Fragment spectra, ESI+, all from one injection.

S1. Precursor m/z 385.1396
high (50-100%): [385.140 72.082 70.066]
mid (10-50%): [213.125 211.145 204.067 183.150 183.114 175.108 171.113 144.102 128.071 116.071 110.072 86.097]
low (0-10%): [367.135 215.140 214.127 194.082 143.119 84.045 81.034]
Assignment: Formula candidates: C20H21N2O6+ (score 0.54, explains 93%). Top candidate: [M+H]+ of C20H20N2O6. Under C20H21N2O6+: assigned ions: 204.067 C11H10NO3+, 194.082 C10H12NO3+, 183.114 C9H15N2O2+, 171.113 C8H15N2O2+, 144.102 C7H14NO2+, 128.071 C6H10NO2+, 116.071 C5H10NO2+, 86.097 C5H12N+, 84.045 C4H6NO+, 81.034 C5H5O+, 72.082 C4H10N+, 70.066 C4H8N+. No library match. Observed at 7.0 min.

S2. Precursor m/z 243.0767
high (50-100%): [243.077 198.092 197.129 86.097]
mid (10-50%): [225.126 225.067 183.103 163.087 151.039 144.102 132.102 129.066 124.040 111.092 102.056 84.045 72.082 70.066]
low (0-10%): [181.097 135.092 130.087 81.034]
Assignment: Losses from the precursor: H2O to 225.067. Small ions: 132.102 C6H14NO2+, 124.040 C6H6NO2+, 102.056 C4H8NO2+, 86.097 C5H12N+, 84.045 C4H6NO+, 81.034 C5H5O+, 72.082 C4H10N+, 70.066 C4H8N+. Commonly read as 86.097 (leucine or isoleucine immonium), 84.045 (glutamate or glutamine fragment), 70.066 (proline immonium), though other structures fit. Formula: undetermined. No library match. Observed at 7.0 min.

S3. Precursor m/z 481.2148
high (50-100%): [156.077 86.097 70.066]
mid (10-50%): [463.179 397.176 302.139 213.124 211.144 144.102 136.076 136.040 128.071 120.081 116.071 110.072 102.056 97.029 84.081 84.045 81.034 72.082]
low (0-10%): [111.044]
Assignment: Small ions: 156.077 C6H10N3O2+, 136.076 C8H10NO+, 128.071 C6H10NO2+, 120.081 C8H10N+, 116.071 C5H10NO2+, 111.044 C6H7O2+, 110.072 C5H8N3+, 102.056 C4H8NO2+, 97.029 C5H5O2+, 86.097 C5H12N+, 84.081 C5H10N+, 84.045 C4H6NO+, 81.034 C5H5O+, 72.082 C4H10N+, 70.066 C4H8N+. Commonly read as 136.076 (tyrosine immonium), 110.072 (histidine immonium), 86.097 (leucine or isoleucine immonium), though other structures fit. Formula: undetermined. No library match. Observed at 6.9 min.

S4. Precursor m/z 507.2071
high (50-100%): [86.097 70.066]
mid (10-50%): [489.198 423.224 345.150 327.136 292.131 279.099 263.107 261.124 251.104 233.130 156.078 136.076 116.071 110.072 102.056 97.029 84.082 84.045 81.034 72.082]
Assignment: Losses from the precursor: H2O to 489.198. Small ions: 156.078 C6H10N3O2+, 136.076 C8H10NO+, 116.071 C5H10NO2+, 110.072 C5H8N3+, 102.056 C4H8NO2+, 97.029 C5H5O2+, 86.097 C5H12N+, 84.082 C5H10N+, 84.045 C4H6NO+, 81.034 C5H5O+, 70.066 C4H8N+. Commonly read as 136.076 (tyrosine immonium), 110.072 (histidine immonium), 86.097 (leucine or isoleucine immonium), though other structures fit. Formula: undetermined. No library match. Observed at 6.9 min.

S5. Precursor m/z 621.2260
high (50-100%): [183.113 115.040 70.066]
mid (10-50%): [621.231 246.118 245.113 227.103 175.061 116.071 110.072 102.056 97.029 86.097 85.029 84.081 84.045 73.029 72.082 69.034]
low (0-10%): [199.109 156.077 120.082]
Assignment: Small ions: 156.077 C6H10N3O2+, 120.082 C8H10N+, 116.071 C5H10NO2+, 115.040 C5H7O3+, 110.072 C5H8N3+, 102.056 C4H8NO2+, 97.029 C5H5O2+, 86.097 C5H12N+, 85.029 C4H5O2+, 84.081 C5H10N+, 84.045 C4H6NO+, 73.029 C3H5O2+, 72.082 C4H10N+, 70.066 C4H8N+, 69.034 C4H5O+. Commonly read as 110.072 (histidine immonium), 86.097 (leucine or isoleucine immonium), 70.066 (proline immonium), though other structures fit. Formula: undetermined. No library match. Observed at 6.9 min.

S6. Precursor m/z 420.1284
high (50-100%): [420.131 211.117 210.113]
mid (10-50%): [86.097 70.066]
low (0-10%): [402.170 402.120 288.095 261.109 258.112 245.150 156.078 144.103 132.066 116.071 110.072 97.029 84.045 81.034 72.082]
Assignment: Small ions: 156.078 C6H10N3O2+, 132.066 C5H10NO3+, 110.072 C5H8N3+, 86.097 C5H12N+, 70.066 C4H8N+. Commonly read as 86.097 (leucine or isoleucine immonium), 70.066 (proline immonium), though other structures fit. Formula candidates: C14H23N5O8P+ (score 0.13, explains 96%). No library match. Observed at 6.9 min.

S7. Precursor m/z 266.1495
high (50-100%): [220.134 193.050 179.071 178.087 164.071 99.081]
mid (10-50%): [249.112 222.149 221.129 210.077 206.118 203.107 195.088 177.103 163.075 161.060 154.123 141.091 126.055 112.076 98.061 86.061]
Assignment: Losses from the precursor: CH3NO to 221.129. Small ions: 154.123 C9H16NO+, 141.091 C8H13O2+, 126.055 C6H8NO2+, 112.076 C6H10NO+, 99.081 C6H11O+, 98.061 C5H8NO+, 86.061 C4H8NO+. Formula: undetermined. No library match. Observed at 6.9 min.

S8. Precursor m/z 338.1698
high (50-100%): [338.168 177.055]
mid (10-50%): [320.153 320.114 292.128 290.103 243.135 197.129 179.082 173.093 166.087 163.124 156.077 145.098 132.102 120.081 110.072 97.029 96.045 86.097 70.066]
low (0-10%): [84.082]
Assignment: Losses from the precursor: C2H6O to 292.128. Small ions: 173.093 C7H13N2O3+, 163.124 C10H15N2+, 156.077 C6H10N3O2+, 145.098 C6H13N2O2+, 132.102 C6H14NO2+, 120.081 C8H10N+, 110.072 C5H8N3+, 97.029 C5H5O2+, 96.045 C5H6NO+, 86.097 C5H12N+, 84.082 C5H10N+, 70.066 C4H8N+. Commonly read as 120.081 (phenylalanine immonium), 110.072 (histidine immonium), 86.097 (leucine or isoleucine immonium), though other structures fit. Formula: undetermined. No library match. Observed at 6.9 min.

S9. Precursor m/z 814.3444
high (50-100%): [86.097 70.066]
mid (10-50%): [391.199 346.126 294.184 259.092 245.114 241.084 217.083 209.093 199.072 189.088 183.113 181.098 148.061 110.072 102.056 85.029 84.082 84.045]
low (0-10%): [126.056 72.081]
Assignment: Small ions: 126.056 C6H8NO2+, 110.072 C5H8N3+, 102.056 C4H8NO2+, 86.097 C5H12N+, 85.029 C4H5O2+, 84.082 C5H10N+, 84.045 C4H6NO+, 72.081 C4H10N+, 70.066 C4H8N+. Commonly read as 110.072 (histidine immonium), 86.097 (leucine or isoleucine immonium), 84.045 (glutamate or glutamine fragment), though other structures fit. Formula: undetermined. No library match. Observed at 7.0 min.

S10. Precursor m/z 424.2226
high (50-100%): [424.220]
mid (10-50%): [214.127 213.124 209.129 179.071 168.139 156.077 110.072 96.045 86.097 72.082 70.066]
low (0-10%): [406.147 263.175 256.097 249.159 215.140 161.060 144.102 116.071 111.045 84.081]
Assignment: Small ions: 168.139 C10H18NO+, 156.077 C6H10N3O2+, 144.102 C7H14NO2+, 116.071 C5H10NO2+, 111.045 C6H7O2+, 110.072 C5H8N3+, 96.045 C5H6NO+, 86.097 C5H12N+, 84.081 C5H10N+, 72.082 C4H10N+, 70.066 C4H8N+. Commonly read as 110.072 (histidine immonium), 86.097 (leucine or isoleucine immonium), 84.081 (lysine or pipecolate immonium), though other structures fit. Formula: undetermined. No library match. Observed at 6.9 min.

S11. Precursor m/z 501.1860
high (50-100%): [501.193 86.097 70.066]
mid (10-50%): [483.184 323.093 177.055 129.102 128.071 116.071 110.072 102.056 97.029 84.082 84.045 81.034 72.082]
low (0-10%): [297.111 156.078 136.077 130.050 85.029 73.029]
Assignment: Small ions: 156.078 C6H10N3O2+, 136.077 C8H10NO+, 130.050 C5H8NO3+, 128.071 C6H10NO2+, 116.071 C5H10NO2+, 110.072 C5H8N3+, 102.056 C4H8NO2+, 97.029 C5H5O2+, 86.097 C5H12N+, 85.029 C4H5O2+, 84.082 C5H10N+, 84.045 C4H6NO+, 81.034 C5H5O+, 73.029 C3H5O2+, 72.082 C4H10N+, 70.066 C4H8N+. Commonly read as 110.072 (histidine immonium), 86.097 (leucine or isoleucine immonium), 84.082 (lysine or pipecolate immonium), though other structures fit. Formula: undetermined. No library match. Observed at 6.9 min.

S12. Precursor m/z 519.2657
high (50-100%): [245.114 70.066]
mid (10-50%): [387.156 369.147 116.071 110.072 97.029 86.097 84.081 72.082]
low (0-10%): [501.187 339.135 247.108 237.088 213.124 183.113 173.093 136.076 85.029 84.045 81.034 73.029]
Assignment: Small ions: 173.093 C7H13N2O3+, 136.076 C8H10NO+, 116.071 C5H10NO2+, 110.072 C5H8N3+, 97.029 C5H5O2+, 86.097 C5H12N+, 85.029 C4H5O2+, 84.081 C5H10N+, 84.045 C4H6NO+, 81.034 C5H5O+, 73.029 C3H5O2+, 72.082 C4H10N+, 70.066 C4H8N+. Commonly read as 110.072 (histidine immonium), 86.097 (leucine or isoleucine immonium), 70.066 (proline immonium), though other structures fit. Formula: undetermined. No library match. Observed at 6.9 min.

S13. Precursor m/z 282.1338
high (50-100%): [282.135 [precursor]]
mid (10-50%): [264.160 264.123 236.092 [C12H14NO4+] 168.066 [C8H10NO3+] 150.056 [C8H8NO2+] 137.080 136.076 [C8H10NO+] 111.092 86.097 [C5H12N+] 72.082 [C4H10N+] 70.066 [C4H8N+]]
low (0-10%): [264.087 237.125 222.113 [C12H16NO3+] 222.078 [C11H12NO4+] 208.098 [C11H14NO3+] 194.083 183.114 165.103 121.029 [C7H5O2+] 81.034 [C5H5O+]]
Assignment: C14H20NO5+; most likely C14H19NO5 as [M+H]+. No structure assigned. Observed at 7.0 min.

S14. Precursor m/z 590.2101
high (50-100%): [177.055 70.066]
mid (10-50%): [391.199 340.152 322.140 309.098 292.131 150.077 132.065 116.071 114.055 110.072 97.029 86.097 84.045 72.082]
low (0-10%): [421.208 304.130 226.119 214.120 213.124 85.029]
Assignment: Small ions: 132.065 C5H10NO3+, 116.071 C5H10NO2+, 114.055 C5H8NO2+, 110.072 C5H8N3+, 97.029 C5H5O2+, 86.097 C5H12N+, 85.029 C4H5O2+, 84.045 C4H6NO+, 72.082 C4H10N+, 70.066 C4H8N+. Commonly read as 110.072 (histidine immonium), 86.097 (leucine or isoleucine immonium), 70.066 (proline immonium), though other structures fit. Formula candidates: C29H33N3NaO9+ (score 0.09, explains 100%). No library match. Observed at 7.0 min.

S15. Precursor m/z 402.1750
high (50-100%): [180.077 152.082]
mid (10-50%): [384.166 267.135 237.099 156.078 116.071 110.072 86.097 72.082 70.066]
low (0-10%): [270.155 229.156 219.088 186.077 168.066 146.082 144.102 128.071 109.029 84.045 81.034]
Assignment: Losses from the precursor: H2O to 384.166. Small ions: 168.066 C8H10NO3+, 156.078 C6H10N3O2+, 152.082 C7H10N3O+, 146.082 C6H12NO3+, 116.071 C5H10NO2+, 110.072 C5H8N3+, 86.097 C5H12N+, 72.082 C4H10N+, 70.066 C4H8N+. Commonly read as 110.072 (histidine immonium), 86.097 (leucine or isoleucine immonium), 70.066 (proline immonium), though other structures fit. Formula: undetermined. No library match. Observed at 7.0 min.

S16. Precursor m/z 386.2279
high (50-100%): [253.155 [C13H21N2O3+] 154.087 [C8H12NO2+] 144.102 [C7H14NO2+] 130.087 [C6H12NO2+] 86.097 [C5H12N+] 70.066 [C4H8N+]]
mid (10-50%): [351.157 255.135 [C12H19N2O4+] 245.113 243.171 [C12H23N2O3+] 243.135 [C11H19N2O4+] 237.124 [C12H17N2O3+] 227.140 [C11H19N2O3+] 225.124 [C11H17N2O3+] 213.124 [C10H17N2O3+] 197.129 [C10H17N2O2+] 183.113 [C9H15N2O2+] 170.138 169.134 [C9H17N2O+] 116.071 [C5H10NO2+] 97.029 [C5H5O2+] 72.082 [C4H10N+]]
Assignment: C18H32N3O6+; most likely C18H31N3O6 as [M+H]+. No structure assigned. Observed at 7.1 min.
Chance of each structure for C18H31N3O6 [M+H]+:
  [propylamino-3-hydroxy-butan-1,4-dionyl]-isoleucyl-proline, CCCNC(=O)C(O)CC(=O)NC(C(=O)N1CCCC1C(=O)O)C(C)CC, p=16%
  not listed, p=84%

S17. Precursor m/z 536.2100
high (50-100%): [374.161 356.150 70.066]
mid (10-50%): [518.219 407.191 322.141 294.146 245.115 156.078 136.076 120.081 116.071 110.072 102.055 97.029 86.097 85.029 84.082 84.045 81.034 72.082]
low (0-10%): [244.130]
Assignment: Small ions: 156.078 C6H10N3O2+, 136.076 C8H10NO+, 120.081 C8H10N+, 116.071 C5H10NO2+, 110.072 C5H8N3+, 102.055 C4H8NO2+, 97.029 C5H5O2+, 86.097 C5H12N+, 85.029 C4H5O2+, 84.082 C5H10N+, 84.045 C4H6NO+, 81.034 C5H5O+, 72.082 C4H10N+, 70.066 C4H8N+. Commonly read as 110.072 (histidine immonium), 86.097 (leucine or isoleucine immonium), 84.082 (lysine or pipecolate immonium), though other structures fit. Formula: undetermined. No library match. Observed at 6.9 min.

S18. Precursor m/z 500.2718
high (50-100%): [482.265 [C22H36N5O7+] 70.066 [C4H8N+]]
mid (10-50%): [211.145 [C11H19N2O2+] 136.076 [C8H10NO+] 116.071 [C5H10NO2+] 110.072 [C5H8N3+] 86.097 [C5H12N+] 72.082 [C4H10N+]]
low (0-10%): [482.200 272.125 [C11H18N3O5+] 197.129 [C10H17N2O2+] 171.113 [C8H15N2O2+] 156.077 [C6H10N3O2+] 130.050 [C5H8NO3+] 129.103 [C6H13N2O+] 128.071 [C6H10NO2+] 102.056 [C4H8NO2+] 85.029 [C4H5O2+] 84.082 [C5H10N+] 84.045 [C4H6NO+] 81.034 [C5H5O+] 71.069]
Assignment: Best ion formula, uncertain: C22H38N5O8+. This spectrum alone may not be enough to confirm it. Observed at 6.9 min.

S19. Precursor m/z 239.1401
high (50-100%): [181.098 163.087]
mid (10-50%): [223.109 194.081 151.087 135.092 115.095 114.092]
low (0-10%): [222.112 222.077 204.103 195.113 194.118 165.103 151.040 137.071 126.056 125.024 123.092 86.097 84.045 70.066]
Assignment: Small ions: 151.087 C8H11N2O+, 135.092 C8H11N2+, 126.056 C6H8NO2+, 114.092 C6H12NO+, 84.045 C4H6NO+, 70.066 C4H8N+. Formula: undetermined. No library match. Observed at 7.0 min.

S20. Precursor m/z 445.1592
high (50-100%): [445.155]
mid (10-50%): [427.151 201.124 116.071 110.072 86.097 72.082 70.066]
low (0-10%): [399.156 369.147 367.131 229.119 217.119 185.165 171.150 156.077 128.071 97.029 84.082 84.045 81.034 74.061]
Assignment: Losses from the precursor: H2O to 427.151, CH2O2 to 399.156. Formula candidates: C22H25N2O8+ (score 0.70, explains 91%). Top candidate: [M+H]+ of C22H24N2O8. Under C22H25N2O8+: fragment formulas: 427.151 C22H23N2O7+, 399.156 C21H23N2O6+, 369.147 C20H21N2O5+, 367.131 C20H19N2O5+, 229.119 C10H17N2O4+, 217.119 C9H17N2O4+, 201.124 C9H17N2O3+, 128.071 C6H10NO2+, 116.071 C5H10NO2+, 97.029 C5H5O2+, 86.097 C5H12N+, 84.082 C5H10N+, 84.045 C4H6NO+, 81.034 C5H5O+, 74.061 C3H8NO+, 72.082 C4H10N+, 70.066 C4H8N+. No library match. Observed at 6.9 min.

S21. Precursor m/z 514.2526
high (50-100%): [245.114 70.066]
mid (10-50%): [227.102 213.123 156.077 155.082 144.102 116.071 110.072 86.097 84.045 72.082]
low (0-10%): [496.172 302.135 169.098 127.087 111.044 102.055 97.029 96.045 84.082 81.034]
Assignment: Small ions: 169.098 C8H13N2O2+, 156.077 C6H10N3O2+, 155.082 C7H11N2O2+, 144.102 C7H14NO2+, 127.087 C6H11N2O+, 116.071 C5H10NO2+, 111.044 C6H7O2+, 110.072 C5H8N3+, 102.055 C4H8NO2+, 97.029 C5H5O2+, 96.045 C5H6NO+, 86.097 C5H12N+, 84.082 C5H10N+, 84.045 C4H6NO+, 81.034 C5H5O+, 72.082 C4H10N+, 70.066 C4H8N+. Commonly read as 110.072 (histidine immonium), 86.097 (leucine or isoleucine immonium), 84.045 (glutamate or glutamine fragment), though other structures fit. Formula: undetermined. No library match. Observed at 6.9 min.

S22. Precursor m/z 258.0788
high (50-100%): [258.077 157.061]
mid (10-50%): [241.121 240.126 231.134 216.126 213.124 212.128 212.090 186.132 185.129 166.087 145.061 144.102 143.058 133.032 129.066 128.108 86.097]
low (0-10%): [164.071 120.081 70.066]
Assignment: Small ions: 144.102 C7H14NO2+, 128.108 C7H14NO+, 120.081 C8H10N+, 86.097 C5H12N+, 70.066 C4H8N+. Commonly read as 86.097 (leucine or isoleucine immonium), though other structures fit. Formula: undetermined. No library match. Observed at 6.9 min.

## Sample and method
Source given for the study: cereal vinegar sediment (food)
Acquired on: Q Exactive HF-X
Preparation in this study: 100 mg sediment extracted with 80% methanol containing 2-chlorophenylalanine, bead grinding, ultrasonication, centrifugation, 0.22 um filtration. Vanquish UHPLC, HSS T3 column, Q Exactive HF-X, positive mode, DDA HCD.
Study design: Untargeted LC-MS/MS profiling of the metabolite composition of cereal vinegar sediment, a precipitate from traditional grain vinegar. Runs are replicate extracts of the same sediment in positive mode; the hepatoprotective mouse study is not part of these runs.
Extract: 80% methanol
Method: positive mode, HSS T3, Q Exactive HF-X
Material: cereal vinegar sediment
Dataset: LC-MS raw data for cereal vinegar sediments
Keywords: cereal vinegar sediment, LC-MS
Accession: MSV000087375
